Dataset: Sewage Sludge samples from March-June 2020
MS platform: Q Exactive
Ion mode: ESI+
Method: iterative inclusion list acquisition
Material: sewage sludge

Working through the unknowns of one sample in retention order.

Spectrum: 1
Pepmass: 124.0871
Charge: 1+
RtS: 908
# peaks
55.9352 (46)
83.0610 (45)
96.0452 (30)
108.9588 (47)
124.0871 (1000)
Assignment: Best ion formula, uncertain: C6H10N3+. A better scan would help confirm this.

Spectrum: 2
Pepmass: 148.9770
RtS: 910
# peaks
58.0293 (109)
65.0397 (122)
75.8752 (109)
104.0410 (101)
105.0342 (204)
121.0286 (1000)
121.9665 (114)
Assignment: Precursor loses HCN to 121.9665.

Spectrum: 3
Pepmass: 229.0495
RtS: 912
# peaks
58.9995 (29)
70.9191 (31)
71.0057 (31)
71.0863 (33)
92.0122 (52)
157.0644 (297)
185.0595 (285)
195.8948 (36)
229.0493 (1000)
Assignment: C13H9O4+; most likely C13H8O4 as [M+H]+. No structure assigned. A better scan would help confirm this.
Possible structures for C13H8O4 [M+H]+ (probability): Urolithin, O=c1oc2cc(O)ccc2c2ccc(O)cc12, p=0.35; 10-methylpyrano[2,3-f]chromene-4,8-dione, Cc1cc(=O)oc2ccc3c(=O)ccoc3c12, p=0.03; other, p=0.62
Annotated peaks: 157.0644 C11H9O+ loss of C2O3; 185.0595 C12H9O2+ loss of CO2; 229.0493 precursor

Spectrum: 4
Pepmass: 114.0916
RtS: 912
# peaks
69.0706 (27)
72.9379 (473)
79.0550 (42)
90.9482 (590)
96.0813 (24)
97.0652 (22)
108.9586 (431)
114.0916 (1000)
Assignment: Best ion formula, uncertain: C6H12NO+. Some main peaks are unassigned, so the spectrum may be mixed.

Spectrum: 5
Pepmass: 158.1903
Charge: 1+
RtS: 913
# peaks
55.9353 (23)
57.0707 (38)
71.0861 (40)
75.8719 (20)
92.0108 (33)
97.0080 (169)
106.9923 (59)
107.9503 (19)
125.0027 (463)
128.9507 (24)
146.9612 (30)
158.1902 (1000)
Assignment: Best ion formula, uncertain: C10H24N+. This spectrum alone may not be enough to confirm it.

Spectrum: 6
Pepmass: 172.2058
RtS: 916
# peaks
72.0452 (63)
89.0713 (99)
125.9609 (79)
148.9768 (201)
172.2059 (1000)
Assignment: Ion formula C11H26N+; adduct and structure open.

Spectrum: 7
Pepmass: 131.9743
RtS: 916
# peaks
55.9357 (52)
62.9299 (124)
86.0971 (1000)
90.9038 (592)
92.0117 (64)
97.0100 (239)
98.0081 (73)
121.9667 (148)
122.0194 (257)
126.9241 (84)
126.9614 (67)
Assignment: Likely inorganic or metal-containing ion. A better scan would help confirm this.

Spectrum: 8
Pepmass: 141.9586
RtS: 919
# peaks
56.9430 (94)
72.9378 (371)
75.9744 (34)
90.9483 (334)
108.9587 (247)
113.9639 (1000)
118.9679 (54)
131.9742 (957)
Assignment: Likely inorganic or metal-containing ion.

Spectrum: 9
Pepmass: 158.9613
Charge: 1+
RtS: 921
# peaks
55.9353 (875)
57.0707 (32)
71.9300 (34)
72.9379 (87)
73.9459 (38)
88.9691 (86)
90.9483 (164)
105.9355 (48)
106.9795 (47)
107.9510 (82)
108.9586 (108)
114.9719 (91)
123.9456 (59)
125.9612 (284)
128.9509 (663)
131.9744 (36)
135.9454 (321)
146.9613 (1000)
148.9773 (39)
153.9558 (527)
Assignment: Likely inorganic or metal-containing ion.

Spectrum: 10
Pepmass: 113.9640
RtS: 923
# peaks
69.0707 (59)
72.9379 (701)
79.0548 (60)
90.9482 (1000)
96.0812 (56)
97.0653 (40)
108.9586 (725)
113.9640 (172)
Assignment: Reads as iron adduct ion (FeC2H4NO+).

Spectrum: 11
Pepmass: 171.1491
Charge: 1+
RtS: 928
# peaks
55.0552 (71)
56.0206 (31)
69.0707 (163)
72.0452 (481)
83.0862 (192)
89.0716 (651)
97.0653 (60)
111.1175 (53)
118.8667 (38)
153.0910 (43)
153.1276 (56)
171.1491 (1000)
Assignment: Tentatively 3-Cyclohexyl-1,1-dimethylurea, CN(C)C(=O)NC1CCCCC1 (C9H18N2O, [M+H]+).
Possible structures for C9H18N2O [M+H]+ (probability): 3-Cyclohexyl-1,1-dimethylurea, CN(C)C(=O)NC1CCCCC1, p=0.60; other, p=0.40
Annotated peaks: 55.0552 C4H7+; 69.0707 C5H9+; 72.0452 C3H6NO+ loss of C6H13N; 83.0862 C6H11+ loss of C3H8N2O; 89.0716 C3H9N2O+ loss of C6H10; 97.0653 C6H9O+ loss of C3H10N2; 111.1175 C8H15+ loss of CH4N2O; 171.1491 precursor

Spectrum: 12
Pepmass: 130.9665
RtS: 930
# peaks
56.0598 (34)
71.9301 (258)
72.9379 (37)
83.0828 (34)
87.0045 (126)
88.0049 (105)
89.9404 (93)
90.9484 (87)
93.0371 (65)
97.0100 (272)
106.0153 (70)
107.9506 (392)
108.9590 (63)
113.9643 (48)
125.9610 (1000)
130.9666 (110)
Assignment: Likely inorganic or metal-containing ion.

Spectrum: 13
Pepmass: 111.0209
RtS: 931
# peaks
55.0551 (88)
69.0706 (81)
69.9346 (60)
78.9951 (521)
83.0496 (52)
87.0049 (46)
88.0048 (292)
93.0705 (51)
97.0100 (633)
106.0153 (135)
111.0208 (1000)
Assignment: Precursor loses CH4O to 78.9951.

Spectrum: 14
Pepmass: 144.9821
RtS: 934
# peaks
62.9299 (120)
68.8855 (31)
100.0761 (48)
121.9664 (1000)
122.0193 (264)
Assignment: Likely inorganic or metal-containing ion.

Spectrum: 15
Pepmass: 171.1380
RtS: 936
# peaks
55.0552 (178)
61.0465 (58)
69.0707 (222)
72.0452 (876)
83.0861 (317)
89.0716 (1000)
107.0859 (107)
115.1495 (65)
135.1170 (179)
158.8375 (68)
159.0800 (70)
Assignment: C10H19O2+; most likely C10H18O2 as [M+H]+. No structure assigned.

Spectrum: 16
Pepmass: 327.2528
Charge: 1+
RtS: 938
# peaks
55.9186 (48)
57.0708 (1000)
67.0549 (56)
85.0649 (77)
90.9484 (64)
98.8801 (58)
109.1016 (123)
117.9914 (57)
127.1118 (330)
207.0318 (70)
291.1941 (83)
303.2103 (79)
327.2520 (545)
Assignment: Small ions: 127.1118 C8H15O+, 109.1016 C8H13+, 85.0649 C5H9O+, 67.0549 C5H7+.
